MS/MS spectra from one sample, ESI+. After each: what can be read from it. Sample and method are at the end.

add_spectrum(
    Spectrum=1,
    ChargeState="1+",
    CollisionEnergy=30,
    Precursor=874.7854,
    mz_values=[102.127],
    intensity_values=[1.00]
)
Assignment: Composition C55H104NO6+; not identified further. This scan alone may not settle the call. Confidence 0.90. Retention time: 20.2 min.

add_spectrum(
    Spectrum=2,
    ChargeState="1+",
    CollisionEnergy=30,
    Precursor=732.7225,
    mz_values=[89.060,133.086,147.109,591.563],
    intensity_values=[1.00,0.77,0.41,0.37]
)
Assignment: Ion formula probably C48H94NO3+. This ion alone may not settle the call. Confidence 0.65. Retention time: 20.2 min.

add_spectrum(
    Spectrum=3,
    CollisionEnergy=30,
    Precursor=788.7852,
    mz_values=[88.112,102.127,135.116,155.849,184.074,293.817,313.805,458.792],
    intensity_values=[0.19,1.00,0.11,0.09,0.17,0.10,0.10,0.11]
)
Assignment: Low-mass fragments fit 102.127 C6H16N+, 88.112 C5H14N+. Retention time: 20.2 min.

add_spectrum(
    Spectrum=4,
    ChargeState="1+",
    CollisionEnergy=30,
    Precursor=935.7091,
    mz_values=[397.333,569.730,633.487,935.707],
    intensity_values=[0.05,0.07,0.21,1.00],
    annotation=["","","C42H65O4+","C60H96NaO6+ precursor"]
)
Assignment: Ion formula probably C60H96NaO6+. Retention time: 20.2 min.

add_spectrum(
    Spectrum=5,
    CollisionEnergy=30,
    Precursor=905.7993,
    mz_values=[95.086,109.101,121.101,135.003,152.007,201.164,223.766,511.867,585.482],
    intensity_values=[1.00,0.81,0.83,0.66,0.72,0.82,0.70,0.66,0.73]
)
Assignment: Composition C56H106NO7+; not identified further. The selected precursor is its M+1 isotope peak. The spectrum may be mixed. Retention time: 20.2 min.

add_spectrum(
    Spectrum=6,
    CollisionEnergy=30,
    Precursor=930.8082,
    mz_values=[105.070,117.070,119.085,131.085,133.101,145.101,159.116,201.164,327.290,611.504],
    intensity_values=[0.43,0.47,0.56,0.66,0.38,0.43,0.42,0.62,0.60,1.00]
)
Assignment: Low-mass fragments fit 159.116 C12H15+, 145.101 C11H13+, 133.101 C10H13+, 131.085 C10H11+, 119.085 C9H11+, 117.070 C9H9+, 105.070 C8H9+. The spectrum may be mixed. Retention time: 20.2 min.

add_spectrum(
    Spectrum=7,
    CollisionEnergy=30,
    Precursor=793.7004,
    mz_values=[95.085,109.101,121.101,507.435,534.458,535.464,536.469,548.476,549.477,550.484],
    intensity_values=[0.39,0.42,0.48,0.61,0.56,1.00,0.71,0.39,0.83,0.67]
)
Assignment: Low-mass fragments fit 121.101 C9H13+, 109.101 C8H13+, 95.085 C7H11+. Retention time: 20.2 min.

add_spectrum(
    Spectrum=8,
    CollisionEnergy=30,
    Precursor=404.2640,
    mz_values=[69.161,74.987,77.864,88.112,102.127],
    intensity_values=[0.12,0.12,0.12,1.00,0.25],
    annotation=["","","","C5H14N+","C6H16N+"]
)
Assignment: Ion formula probably C20H38NO7+. This scan alone may not settle the call. Confidence 0.86. Retention time: 20.2 min.

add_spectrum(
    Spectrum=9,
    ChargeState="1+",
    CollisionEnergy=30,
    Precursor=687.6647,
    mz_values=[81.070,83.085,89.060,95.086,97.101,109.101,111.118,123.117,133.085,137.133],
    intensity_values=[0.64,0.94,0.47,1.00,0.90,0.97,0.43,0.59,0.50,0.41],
    annotation=["C6H9+","C6H11+","","C7H11+","C7H13+","C8H13+","C8H15+","C9H15+","",""]
)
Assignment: C46H87O3+; most likely C46H86O3 as [M+H]+. No structure assigned. Confidence 0.73. Retention time: 20.2 min.

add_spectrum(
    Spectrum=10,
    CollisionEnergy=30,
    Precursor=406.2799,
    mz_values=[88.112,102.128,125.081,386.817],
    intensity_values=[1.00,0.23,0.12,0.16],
    annotation=["C5H14N+","C6H16N+","",""]
)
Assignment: Ion formula probably C20H40NO7+. This ion alone may not settle the call. Confidence 0.68. Retention time: 20.2 min.

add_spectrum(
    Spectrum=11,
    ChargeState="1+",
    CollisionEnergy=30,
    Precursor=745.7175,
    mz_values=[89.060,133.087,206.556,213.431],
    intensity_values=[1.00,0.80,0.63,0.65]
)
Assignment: Ion formula probably C48H93N2O3+. This ion alone may not settle the call. Confidence 0.58. The spectrum may be mixed. Retention time: 20.2 min.

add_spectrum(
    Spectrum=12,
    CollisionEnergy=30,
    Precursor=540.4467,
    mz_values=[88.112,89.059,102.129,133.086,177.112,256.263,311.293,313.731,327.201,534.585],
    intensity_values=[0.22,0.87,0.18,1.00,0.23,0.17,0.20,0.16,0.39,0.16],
    annotation=["","","","","","C16H34NO+","","","C14H31O8+",""]
)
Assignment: Ion formula probably C28H62NO8+. Likely class: Organooxygen compounds. Confidence 0.69. Retention time: 20.2 min.

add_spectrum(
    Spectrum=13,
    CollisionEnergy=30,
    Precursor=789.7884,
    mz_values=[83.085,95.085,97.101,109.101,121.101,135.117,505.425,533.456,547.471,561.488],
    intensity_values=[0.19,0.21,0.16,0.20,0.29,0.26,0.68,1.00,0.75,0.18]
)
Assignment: Low-mass fragments fit 135.117 C10H15+, 121.101 C9H13+, 109.101 C8H13+, 97.101 C7H13+, 95.085 C7H11+, 83.085 C6H11+. Retention time: 20.2 min.

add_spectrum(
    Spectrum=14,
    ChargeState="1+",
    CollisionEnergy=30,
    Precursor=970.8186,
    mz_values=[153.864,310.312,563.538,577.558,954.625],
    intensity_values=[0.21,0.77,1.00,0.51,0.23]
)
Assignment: Ion formula probably C57H113NO8P+. Retention time: 20.2 min.

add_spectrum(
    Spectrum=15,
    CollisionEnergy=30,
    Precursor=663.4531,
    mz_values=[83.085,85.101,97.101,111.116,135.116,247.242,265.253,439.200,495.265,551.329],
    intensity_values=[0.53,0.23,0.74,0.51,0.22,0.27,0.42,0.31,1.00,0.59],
    annotation=["C6H11+","C6H13+","C7H13+","C8H15+","C10H15+","C18H31+","C18H33O+","","C30H40O4P+ loss of C12H24","C34H48O4P+ loss of C8H16"]
)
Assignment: Likely Tris(2,4-di-tert-butylphenyl)phosphate, CC(C)(C)c1ccc(OP(=O)(Oc2ccc(C(C)(C)C)cc2C(C)(C)C)Oc2ccc(C(C)(C)C)cc2C(C)(C)C)c(C(C)(C)C)c1 (C42H63O4P, [M+H]+). This scan alone may not settle the call. Confidence 0.74. The spectrum may be mixed. Retention time: 20.3 min.
Structure candidates for C42H63O4P [M+H]+, most likely first: Tris(2,4-di-tert-butylphenyl)phosphate, CC(C)(C)c1ccc(OP(=O)(Oc2ccc(C(C)(C)C)cc2C(C)(C)C)Oc2ccc(C(C)(C)C)cc2C(C)(C)C)c(C(C)(C)C)c1, p=74%; tris(3,5-ditert-butylphenyl) phosphate, CC(C)(C)c1cc(OP(=O)(Oc2cc(C(C)(C)C)cc(C(C)(C)C)c2)Oc2cc(C(C)(C)C)cc(C(C)(C)C)c2)cc(C(C)(C)C)c1, p=4%; something else, p=22%

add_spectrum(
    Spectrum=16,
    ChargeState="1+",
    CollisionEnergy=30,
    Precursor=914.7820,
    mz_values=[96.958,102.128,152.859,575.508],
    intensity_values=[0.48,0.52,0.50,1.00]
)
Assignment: Ion formula probably C57H104NO7+. This scan alone may not settle the call. Retention time: 20.3 min.

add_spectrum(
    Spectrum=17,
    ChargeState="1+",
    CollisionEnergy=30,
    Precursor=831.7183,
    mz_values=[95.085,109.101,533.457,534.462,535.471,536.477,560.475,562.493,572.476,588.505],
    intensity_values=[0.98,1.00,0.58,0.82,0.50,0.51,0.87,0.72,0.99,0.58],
    annotation=["C7H11+","C8H13+","C34H61O4+","C34H62O4+•","C34H63O4+","","","C36H66O4+•","",""]
)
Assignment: Ion formula probably C51H95N2O6+. This ion alone may not settle the call. Confidence 0.76. Retention time: 20.3 min.

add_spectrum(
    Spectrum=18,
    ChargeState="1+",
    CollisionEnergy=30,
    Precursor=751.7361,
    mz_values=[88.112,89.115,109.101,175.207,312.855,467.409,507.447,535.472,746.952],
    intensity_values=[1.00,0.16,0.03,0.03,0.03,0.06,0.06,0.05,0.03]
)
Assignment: Ion formula probably C48H96NO4+. The selected precursor is its M+1 isotope peak. Confidence 0.84. Retention time: 20.3 min.

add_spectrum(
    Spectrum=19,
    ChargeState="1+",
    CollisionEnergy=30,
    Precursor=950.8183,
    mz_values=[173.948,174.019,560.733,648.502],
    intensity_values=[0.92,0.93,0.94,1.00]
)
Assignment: Ion formula probably C61H108NO6+. This scan alone may not settle the call. Retention time: 20.3 min.

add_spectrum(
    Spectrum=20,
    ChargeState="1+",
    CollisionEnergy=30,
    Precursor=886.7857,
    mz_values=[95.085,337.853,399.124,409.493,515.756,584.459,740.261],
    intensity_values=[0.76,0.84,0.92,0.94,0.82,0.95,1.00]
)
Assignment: Ion formula probably C56H104NO6+. Retention time: 20.3 min.

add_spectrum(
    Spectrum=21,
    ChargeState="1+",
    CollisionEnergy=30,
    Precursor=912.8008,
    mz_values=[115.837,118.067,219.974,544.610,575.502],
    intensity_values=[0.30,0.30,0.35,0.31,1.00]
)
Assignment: Ion formula probably C58H106NO6+. Retention time: 20.3 min.

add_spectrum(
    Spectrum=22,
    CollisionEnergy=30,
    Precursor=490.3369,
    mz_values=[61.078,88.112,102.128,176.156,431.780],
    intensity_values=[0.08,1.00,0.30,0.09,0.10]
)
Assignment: Tentative formulas, best first: C25H48NO8+ (75% of fragment height). If C25H48NO8+: fragment formulas: 102.128 C6H16N+, 88.112 C5H14N+. The spectrum may be mixed. Retention time: 20.3 min.

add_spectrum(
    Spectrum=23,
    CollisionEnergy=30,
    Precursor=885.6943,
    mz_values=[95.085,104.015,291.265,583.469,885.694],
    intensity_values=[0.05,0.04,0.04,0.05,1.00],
    annotation=["C7H11+","","C18H36NaO+","C36H64NaO4+","C56H94NaO6+ precursor"]
)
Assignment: C56H94NaO6+; most likely C56H94O6 as [M+Na]+. No structure assigned. Likely class: Glycerolipids. This scan alone may not settle the call. Confidence 0.91. Retention time: 20.3 min.

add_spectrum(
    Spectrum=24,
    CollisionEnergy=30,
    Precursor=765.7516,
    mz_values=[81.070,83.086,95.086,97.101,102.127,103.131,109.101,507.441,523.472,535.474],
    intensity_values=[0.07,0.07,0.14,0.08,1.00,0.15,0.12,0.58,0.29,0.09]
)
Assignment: Low-mass fragments fit 109.101 C8H13+, 102.127 C6H16N+, 97.101 C7H13+, 95.086 C7H11+, 83.086 C6H11+, 81.070 C6H9+. The spectrum may be mixed. Retention time: 20.3 min.

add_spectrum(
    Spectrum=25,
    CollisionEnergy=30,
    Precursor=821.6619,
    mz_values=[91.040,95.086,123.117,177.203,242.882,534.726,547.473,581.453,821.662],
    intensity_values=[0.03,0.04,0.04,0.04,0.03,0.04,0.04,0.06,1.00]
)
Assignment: Composition C51H90NaO6+; not identified further. This ion alone may not settle the call. Retention time: 20.3 min.

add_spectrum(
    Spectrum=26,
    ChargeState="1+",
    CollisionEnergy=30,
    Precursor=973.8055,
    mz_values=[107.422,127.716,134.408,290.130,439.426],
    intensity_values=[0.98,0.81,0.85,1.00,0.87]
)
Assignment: Composition C63H106NO6+; not identified further. The selected precursor is its M+1 isotope peak. Retention time: 20.3 min.

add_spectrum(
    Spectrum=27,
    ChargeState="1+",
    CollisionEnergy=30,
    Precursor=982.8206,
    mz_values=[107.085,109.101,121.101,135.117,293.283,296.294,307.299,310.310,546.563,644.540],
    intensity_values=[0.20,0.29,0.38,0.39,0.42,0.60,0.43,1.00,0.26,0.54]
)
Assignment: Low-mass fragments fit 135.117 C10H15+, 121.101 C9H13+, 109.101 C8H13+, 107.085 C8H11+. Retention time: 20.3 min.

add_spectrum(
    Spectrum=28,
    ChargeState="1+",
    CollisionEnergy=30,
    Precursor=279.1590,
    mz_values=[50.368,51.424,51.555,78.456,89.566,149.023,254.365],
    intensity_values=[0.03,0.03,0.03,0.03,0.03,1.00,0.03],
    annotation=["","","","","","C8H5O3+ loss of C8H18O",""]
)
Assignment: Composition C16H23O4+; not identified further. This scan alone may not settle the call. Confidence 0.98. Retention time: 20.3 min.
Structure candidates for C16H22O4 [M+H]+, most likely first: Dibutyl phthalate, CCCCOC(=O)c1ccccc1C(=O)OCCCC, p=23%; Diisobutyl phthalate, CC(C)COC(=O)c1ccccc1C(=O)OCC(C)C, p=4%; Octyl hydrogen phthalate, CCCCCCCCOC(=O)c1ccccc1C(=O)O, p=4%; something else, p=69%

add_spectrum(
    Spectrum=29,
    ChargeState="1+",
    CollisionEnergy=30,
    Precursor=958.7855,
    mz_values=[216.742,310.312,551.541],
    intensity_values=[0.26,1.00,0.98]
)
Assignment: Composition C62H104NO6+; not identified further. This scan alone may not settle the call. Retention time: 20.3 min.

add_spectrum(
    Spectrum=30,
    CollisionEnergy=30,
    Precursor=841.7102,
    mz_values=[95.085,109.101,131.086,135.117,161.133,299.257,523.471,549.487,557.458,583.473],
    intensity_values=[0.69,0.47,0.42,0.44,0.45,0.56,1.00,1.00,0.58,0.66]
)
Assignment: Ion formula probably C53H94NO6+. Retention time: 20.3 min.

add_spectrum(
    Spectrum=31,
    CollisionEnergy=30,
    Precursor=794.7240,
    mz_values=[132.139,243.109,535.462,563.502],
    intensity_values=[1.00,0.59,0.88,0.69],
    annotation=["","","","C36H67O4+"]
)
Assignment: Ion formula probably C49H96NO6+. This scan alone may not settle the call. Confidence 0.73. Retention time: 20.3 min.

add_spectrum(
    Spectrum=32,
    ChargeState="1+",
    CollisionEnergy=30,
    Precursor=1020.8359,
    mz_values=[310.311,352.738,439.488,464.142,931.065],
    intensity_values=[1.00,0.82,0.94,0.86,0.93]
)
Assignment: Ion formula probably C61H115NO8P+. This scan alone may not settle the call. Retention time: 20.3 min.

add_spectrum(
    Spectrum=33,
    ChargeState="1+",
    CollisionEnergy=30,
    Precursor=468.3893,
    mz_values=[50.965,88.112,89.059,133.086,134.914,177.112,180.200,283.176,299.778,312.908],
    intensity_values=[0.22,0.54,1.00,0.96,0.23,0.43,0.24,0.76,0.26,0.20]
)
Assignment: Ion formula probably C24H54NO7+. Likely class: Organooxygen compounds. Confidence 0.77. Retention time: 20.3 min.

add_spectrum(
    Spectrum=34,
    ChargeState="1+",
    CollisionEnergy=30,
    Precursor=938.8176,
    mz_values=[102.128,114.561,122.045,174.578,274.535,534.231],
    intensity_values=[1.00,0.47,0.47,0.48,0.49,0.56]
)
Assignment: Ion formula probably C60H108NO6+. This scan alone may not settle the call. Much of the strong signal is not assigned to this ion. Retention time: 20.3 min.

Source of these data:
Species: Caenorhabditis elegans
Mass spectrometer: Thermo Orbitrap ID-X Tribrid
Method: positive mode lipidomics, C18
Genotype: osm-8(dr170) mutant
Time: day 1 adult
Material: whole worms (day 1 adults)
Medium: NGM plates with OP50, 51 mM NaCl
This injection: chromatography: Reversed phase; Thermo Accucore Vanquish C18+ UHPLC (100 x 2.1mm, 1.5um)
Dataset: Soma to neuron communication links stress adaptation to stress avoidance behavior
